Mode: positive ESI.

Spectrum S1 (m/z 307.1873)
100.0473 (14)
107.0912 (25)
115.0743 (16) C6H11O2+
122.0121 (23)
127.0365 (19)
131.0839 (16) C10H11+
165.0873 (100) C5H13N2O4+
166.0922 (33)
169.0843 (15)
171.1388 (18) C10H19O2+
185.1141 (15)
202.0820 (16)
215.1449 (21)
253.1629 (19) C11H25O6+ (loss of C2H2N2)
271.0773 (18)
271.1560 (16)
274.1418 (15)
277.1008 (15)
Interpretation: Best ion formula, uncertain: C13H27N2O6+. Another ion of the same compound would help confirm this. Confidence 0.58. Elutes at 154 s.

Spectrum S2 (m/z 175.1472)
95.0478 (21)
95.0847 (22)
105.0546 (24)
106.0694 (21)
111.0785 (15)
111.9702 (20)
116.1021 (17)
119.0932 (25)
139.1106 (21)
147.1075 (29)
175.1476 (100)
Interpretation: Best ion formula, uncertain: C13H19+. Possibly formed in the source. Some main peaks are unassigned, so the spectrum may be mixed. Elutes at 233 s.

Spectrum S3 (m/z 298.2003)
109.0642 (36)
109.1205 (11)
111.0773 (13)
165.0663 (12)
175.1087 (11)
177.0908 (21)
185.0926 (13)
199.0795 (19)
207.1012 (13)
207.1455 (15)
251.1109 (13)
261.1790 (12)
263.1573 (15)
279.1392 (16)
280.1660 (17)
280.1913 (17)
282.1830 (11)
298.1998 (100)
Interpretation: Best ion formula, uncertain: C16H28NO4+. Elutes at 227 s.

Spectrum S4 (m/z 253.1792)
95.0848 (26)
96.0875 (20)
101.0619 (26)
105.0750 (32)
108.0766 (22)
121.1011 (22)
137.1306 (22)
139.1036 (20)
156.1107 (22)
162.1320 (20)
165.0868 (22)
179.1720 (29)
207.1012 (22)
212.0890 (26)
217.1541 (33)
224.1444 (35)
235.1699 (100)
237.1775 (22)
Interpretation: Best ion formula, uncertain: C15H25O3+. Some main peaks are unassigned, so the spectrum may be mixed. Elutes at 230 s.

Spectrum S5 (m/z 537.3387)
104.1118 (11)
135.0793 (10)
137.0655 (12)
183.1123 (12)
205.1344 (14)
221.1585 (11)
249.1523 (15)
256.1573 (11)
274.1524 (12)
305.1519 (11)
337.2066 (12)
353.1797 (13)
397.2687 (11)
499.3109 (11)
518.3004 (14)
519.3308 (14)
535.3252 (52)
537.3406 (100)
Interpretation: Losses from the precursor: H2O to 519.3308. Elutes at 253 s.

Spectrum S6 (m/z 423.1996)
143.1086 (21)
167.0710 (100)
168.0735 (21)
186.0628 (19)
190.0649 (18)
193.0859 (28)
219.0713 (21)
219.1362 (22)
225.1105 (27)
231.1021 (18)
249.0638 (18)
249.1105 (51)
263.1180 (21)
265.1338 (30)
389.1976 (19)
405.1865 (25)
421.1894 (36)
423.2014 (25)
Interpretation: Best ion formula, uncertain: C22H31O8+. A better scan would help confirm this. Elutes at 172 s.

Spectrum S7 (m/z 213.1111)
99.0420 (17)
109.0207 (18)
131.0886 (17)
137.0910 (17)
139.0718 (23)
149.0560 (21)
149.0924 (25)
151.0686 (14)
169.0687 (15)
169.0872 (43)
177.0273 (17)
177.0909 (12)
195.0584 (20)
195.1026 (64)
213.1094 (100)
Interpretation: Losses from the precursor: H2O to 195.1026, 2 H2O to 177.0909. Elutes at 113 s.

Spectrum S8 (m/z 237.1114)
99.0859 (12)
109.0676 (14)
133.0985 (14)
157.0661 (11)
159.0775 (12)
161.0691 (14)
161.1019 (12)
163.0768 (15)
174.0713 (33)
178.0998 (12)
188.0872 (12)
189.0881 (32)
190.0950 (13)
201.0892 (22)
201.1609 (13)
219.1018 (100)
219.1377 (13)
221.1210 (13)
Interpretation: Best ion formula, uncertain: C13H17O4+. Some main peaks are unassigned, so the spectrum may be mixed. Elutes at 165 s.

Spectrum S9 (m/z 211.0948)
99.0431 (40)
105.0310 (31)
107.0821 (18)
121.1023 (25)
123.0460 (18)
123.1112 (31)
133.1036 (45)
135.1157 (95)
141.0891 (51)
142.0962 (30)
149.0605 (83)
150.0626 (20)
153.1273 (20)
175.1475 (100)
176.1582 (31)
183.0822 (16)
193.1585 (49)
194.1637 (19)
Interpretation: Best ion formula, uncertain: C11H15O4+. A better scan would help confirm this. Some main peaks are unassigned, so the spectrum may be mixed. Elutes at 232 s.

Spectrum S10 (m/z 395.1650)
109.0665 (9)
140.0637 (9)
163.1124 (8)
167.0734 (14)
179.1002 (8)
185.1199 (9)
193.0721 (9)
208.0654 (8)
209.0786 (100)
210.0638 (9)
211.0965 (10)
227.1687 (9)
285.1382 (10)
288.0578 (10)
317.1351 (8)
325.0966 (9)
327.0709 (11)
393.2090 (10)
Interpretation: Small ions: 109.0665 C7H9O+. Elutes at 145 s.

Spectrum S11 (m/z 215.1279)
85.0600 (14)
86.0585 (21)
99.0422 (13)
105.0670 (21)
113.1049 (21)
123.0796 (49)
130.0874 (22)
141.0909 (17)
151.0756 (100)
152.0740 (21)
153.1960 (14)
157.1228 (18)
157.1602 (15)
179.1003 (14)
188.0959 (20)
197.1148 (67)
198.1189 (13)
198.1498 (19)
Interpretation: Best ion formula, uncertain: C11H19O4+. Elutes at 211 s.

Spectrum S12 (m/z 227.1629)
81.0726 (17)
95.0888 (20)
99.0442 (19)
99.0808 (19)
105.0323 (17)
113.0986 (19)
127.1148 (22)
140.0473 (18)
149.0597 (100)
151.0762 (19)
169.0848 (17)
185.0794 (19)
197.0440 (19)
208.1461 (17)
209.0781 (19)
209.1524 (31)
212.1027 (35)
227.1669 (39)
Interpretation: Losses from the precursor: H2O to 209.1524. Elutes at 72 s.

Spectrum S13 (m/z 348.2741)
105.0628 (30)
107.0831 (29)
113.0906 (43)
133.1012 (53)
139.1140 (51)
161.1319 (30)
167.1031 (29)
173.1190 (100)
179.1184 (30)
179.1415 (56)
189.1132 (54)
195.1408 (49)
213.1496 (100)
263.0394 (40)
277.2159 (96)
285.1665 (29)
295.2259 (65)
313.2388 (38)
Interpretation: Losses from the precursor: H2O + NH3 to 313.2388. Ranked ion formulas (unconfirmed): C18H38NO5+ (score 0.26, explains 49%). Elutes at 250 s.

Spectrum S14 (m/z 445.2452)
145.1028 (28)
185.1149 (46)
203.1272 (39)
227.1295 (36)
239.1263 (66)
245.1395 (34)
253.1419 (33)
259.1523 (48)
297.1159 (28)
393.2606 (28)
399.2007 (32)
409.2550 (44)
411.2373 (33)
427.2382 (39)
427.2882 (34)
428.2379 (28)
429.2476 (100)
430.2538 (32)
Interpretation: Losses from the precursor: H2O to 427.2382, C2H6O to 399.2007. Ranked ion formulas (unconfirmed): C23H33N4O5+ (score 0.24, explains 77%). Elutes at 270 s.

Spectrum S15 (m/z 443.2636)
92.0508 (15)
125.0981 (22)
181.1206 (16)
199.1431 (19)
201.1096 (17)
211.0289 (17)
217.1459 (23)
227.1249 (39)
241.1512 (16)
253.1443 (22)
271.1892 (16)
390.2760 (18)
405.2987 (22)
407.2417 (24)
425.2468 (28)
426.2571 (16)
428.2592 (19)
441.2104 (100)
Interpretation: Losses from the precursor: 2 H2O to 407.2417. Small ions: 125.0981 C8H13O+. Elutes at 277 s.

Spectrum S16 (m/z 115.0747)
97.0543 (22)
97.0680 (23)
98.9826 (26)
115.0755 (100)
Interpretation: Best ion formula, uncertain: C6H11O2+. Possibly formed in the source. Elutes at 62 s.

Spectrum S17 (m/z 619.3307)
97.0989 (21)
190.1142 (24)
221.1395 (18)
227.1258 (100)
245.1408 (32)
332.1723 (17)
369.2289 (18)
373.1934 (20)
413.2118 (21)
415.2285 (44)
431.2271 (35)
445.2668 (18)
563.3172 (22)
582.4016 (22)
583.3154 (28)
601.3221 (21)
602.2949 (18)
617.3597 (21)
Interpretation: Losses from the precursor: H2O to 601.3221, 2 H2O to 583.3154. Elutes at 285 s.

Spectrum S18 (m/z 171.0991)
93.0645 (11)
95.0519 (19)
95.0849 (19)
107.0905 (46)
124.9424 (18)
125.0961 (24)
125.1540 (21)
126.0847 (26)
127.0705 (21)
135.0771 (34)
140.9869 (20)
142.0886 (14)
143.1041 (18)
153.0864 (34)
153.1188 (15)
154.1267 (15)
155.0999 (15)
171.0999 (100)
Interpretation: Losses from the precursor: CO to 143.1041, 2 H2O to 135.0771. Elutes at 128 s.

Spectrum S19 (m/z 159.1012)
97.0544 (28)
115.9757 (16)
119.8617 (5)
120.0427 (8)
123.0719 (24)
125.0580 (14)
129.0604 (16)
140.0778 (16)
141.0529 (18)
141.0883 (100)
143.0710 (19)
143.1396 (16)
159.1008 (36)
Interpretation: Best ion formula, uncertain: C8H15O3+. A better scan would help confirm this. Elutes at 64 s.

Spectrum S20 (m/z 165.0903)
85.0287 (20) C4H5O2+ (loss of C6H8)
90.8643 (5)
105.0689 (23) C8H9+ (loss of C2H4O2)
107.0842 (30) C8H11+ (loss of C2H2O2)
117.0698 (20) C9H9+ (loss of CH4O2)
121.0989 (21)
123.0808 (100) C8H11O+ (loss of C2H2O)
123.1257 (11)
131.0886 (26)
137.0902 (28)
149.0973 (23)
162.0052 (18)
165.0908 (84) C10H13O2+ (precursor)
Interpretation: Ion C10H13O2+, likely [M+H]+ of C10H12O2; structure open. Confidence 0.70. Elutes at 113 s.

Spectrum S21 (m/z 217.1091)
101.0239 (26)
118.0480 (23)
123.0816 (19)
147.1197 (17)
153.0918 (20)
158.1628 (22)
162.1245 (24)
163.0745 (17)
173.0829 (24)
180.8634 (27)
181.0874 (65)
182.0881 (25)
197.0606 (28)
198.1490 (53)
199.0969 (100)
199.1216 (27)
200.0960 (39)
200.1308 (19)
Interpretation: Best ion formula, uncertain: C10H17O5+. Another ion of the same compound would help confirm this. Elutes at 134 s.

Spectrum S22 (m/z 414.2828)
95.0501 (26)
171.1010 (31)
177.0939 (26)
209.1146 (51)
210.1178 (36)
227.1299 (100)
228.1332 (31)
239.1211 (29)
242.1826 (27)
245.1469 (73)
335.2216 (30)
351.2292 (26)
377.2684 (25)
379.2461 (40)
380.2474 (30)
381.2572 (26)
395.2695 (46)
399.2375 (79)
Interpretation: Losses from the precursor: H2O + NH3 to 379.2461. Elutes at 280 s.

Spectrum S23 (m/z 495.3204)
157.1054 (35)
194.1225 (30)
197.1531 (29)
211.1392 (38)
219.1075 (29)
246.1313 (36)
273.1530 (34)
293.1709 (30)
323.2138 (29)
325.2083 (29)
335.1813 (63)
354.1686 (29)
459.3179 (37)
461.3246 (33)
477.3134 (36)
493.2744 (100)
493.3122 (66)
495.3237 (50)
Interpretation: Losses from the precursor: H2O to 477.3134. Elutes at 263 s.

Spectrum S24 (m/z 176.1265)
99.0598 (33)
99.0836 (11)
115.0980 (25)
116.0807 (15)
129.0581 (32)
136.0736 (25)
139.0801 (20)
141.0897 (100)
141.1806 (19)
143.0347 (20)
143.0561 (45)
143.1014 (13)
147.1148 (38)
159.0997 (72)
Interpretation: Ion formula C8H18NO3+; adduct and structure open. A better scan would help confirm this. Elutes at 89 s.

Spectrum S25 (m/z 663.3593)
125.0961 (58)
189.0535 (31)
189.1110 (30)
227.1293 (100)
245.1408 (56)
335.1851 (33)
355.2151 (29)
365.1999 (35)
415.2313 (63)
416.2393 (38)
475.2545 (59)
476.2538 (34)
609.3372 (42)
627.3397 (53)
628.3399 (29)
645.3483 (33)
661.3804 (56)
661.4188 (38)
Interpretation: Losses from the precursor: H2O to 645.3483, 2 H2O to 627.3397. Elutes at 288 s.

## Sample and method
Acquired on: maXis
Study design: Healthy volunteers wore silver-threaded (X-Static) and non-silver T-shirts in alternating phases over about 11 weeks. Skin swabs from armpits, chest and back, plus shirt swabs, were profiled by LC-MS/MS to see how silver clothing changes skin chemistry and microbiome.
Run type: blank
Method: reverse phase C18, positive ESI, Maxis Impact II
Dataset: Lululemon clothes study
Keywords: clothes, beauty
